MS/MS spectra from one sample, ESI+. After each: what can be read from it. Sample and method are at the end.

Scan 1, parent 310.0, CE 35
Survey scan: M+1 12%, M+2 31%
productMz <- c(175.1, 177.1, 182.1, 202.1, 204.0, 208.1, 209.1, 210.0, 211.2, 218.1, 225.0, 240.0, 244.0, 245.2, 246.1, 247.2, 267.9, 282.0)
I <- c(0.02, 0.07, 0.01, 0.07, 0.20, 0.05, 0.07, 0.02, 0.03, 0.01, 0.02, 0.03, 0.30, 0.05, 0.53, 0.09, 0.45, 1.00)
Likely inorganic or metal-containing ion. A better scan would help confirm this. RT = 56.4 min

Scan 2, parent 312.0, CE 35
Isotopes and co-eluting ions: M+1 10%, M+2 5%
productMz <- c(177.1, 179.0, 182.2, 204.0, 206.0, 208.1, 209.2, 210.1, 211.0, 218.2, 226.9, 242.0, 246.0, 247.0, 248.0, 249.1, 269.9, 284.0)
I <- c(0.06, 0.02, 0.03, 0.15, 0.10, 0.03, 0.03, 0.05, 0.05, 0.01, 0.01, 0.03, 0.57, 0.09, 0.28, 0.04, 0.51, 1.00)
Likely inorganic or metal-containing ion. A better scan would help confirm this. RT = 56.4 min

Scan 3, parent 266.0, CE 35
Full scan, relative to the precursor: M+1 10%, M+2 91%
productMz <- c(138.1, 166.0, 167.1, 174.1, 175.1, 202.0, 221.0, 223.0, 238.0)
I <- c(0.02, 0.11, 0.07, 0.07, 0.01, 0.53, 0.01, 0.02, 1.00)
Likely inorganic or metal-containing ion. A better scan would help confirm this. RT = 56.4 min

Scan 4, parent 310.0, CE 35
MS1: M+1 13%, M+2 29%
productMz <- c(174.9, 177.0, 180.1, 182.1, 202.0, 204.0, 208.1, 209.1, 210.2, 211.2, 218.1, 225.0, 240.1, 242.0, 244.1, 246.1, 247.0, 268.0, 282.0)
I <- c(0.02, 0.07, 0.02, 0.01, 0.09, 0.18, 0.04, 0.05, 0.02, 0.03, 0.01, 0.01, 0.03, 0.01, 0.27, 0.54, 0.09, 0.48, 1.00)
Likely inorganic or metal-containing ion. A better scan would help confirm this. RT = 56.4 min

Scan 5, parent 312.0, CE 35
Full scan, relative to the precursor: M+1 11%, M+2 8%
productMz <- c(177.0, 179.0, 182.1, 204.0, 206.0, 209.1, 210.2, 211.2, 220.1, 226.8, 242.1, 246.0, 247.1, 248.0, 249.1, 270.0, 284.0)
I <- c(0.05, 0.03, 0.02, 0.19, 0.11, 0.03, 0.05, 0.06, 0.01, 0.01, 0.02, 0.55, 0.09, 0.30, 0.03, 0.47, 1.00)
Likely inorganic or metal-containing ion. A better scan would help confirm this. RT = 56.4 min

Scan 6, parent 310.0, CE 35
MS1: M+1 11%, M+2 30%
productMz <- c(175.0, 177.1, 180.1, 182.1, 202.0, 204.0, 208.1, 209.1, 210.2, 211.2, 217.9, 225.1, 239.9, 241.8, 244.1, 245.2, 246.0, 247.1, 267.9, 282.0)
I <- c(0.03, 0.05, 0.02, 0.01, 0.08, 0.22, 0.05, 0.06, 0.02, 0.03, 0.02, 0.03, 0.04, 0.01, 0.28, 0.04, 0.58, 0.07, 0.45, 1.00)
Likely inorganic or metal-containing ion. A better scan would help confirm this. RT = 56.4 min

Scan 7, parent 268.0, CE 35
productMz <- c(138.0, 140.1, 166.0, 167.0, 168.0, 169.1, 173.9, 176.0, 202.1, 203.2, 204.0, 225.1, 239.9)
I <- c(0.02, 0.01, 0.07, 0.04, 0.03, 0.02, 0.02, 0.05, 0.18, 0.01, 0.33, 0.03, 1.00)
Likely inorganic or metal-containing ion. A better scan would help confirm this. RT = 56.5 min

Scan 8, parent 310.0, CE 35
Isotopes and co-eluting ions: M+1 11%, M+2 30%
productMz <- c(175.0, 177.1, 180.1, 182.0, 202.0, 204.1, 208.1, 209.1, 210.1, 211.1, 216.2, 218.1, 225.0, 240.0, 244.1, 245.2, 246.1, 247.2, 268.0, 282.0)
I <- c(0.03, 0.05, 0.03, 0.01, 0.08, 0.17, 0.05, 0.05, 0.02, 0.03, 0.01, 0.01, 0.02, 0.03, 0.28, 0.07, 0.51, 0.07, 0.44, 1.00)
Likely inorganic or metal-containing ion. A better scan would help confirm this. RT = 56.5 min

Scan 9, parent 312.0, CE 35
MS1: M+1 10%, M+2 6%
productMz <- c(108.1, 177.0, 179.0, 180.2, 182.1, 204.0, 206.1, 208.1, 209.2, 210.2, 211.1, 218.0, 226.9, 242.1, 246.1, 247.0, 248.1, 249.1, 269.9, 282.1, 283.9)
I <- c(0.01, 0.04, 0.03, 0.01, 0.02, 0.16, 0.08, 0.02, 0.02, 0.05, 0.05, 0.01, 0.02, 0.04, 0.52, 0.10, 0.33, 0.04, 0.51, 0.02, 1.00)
Likely inorganic or metal-containing ion. A better scan would help confirm this. RT = 56.5 min

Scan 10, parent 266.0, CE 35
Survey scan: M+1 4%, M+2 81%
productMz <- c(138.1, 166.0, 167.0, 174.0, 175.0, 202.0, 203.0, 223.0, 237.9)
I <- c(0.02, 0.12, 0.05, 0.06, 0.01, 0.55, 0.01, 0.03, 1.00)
Likely inorganic or metal-containing ion. A better scan would help confirm this. RT = 56.5 min

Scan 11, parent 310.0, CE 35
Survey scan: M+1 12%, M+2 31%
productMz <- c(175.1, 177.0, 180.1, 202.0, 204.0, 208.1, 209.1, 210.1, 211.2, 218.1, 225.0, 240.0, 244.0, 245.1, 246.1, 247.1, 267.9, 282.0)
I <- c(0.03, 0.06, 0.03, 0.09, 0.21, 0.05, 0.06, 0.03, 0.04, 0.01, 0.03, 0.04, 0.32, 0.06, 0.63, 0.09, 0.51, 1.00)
Likely inorganic or metal-containing ion. A better scan would help confirm this. RT = 56.5 min

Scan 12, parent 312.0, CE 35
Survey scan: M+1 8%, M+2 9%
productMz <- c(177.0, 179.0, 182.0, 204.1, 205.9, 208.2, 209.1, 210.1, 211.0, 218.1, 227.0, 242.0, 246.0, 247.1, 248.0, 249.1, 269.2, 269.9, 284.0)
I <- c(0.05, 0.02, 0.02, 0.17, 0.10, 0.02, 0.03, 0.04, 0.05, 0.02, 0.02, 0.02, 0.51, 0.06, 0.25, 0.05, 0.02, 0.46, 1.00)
Likely inorganic or metal-containing ion. A better scan would help confirm this. RT = 56.5 min

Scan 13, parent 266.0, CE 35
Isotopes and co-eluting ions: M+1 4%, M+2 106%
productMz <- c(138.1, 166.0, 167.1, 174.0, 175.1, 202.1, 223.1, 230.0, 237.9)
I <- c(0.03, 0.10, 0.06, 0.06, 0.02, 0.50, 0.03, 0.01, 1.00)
Likely inorganic or metal-containing ion. A better scan would help confirm this. RT = 56.5 min

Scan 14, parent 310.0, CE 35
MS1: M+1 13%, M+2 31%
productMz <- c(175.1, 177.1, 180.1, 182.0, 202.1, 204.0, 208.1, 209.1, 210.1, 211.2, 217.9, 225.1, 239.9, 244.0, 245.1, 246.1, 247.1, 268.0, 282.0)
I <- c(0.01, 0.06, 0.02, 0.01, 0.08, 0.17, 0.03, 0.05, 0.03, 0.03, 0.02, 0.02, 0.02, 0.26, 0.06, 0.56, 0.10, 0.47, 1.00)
Likely inorganic or metal-containing ion. A better scan would help confirm this. RT = 56.5 min

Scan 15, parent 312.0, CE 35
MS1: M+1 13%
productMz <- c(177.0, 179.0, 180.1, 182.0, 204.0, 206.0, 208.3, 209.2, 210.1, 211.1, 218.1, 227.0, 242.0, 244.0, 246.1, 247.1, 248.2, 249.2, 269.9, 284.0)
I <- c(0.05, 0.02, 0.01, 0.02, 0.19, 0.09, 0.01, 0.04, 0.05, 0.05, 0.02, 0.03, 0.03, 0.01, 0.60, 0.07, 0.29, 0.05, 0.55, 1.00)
Likely inorganic or metal-containing ion. A better scan would help confirm this. RT = 56.5 min

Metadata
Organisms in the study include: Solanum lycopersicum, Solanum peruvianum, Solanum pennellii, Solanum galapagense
Mass spectrometer: LTQ-FT (Thermo Fisher Scientific)
Sample metadata: tissue: fruit; cultivar: LA1777; organism: Solanum habrochaites
Dataset: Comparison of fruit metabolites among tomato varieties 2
